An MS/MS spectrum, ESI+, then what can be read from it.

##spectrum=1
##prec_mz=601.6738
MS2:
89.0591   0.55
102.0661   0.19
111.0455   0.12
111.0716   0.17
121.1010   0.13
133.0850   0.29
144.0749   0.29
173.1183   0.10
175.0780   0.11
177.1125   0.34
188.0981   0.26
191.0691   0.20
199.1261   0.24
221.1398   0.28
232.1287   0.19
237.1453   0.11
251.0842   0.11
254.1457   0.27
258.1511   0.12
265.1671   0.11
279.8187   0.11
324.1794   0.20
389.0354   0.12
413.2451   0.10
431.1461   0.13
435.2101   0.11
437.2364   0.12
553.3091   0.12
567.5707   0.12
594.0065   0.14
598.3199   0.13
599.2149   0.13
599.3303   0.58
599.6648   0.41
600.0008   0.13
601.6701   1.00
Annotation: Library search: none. No formula scored well. Low-mass fragments fit 121.1010 C9H13+, 102.0661 C3H8N3O+, 89.0591 C4H9O2+. Elutes at 228 s.
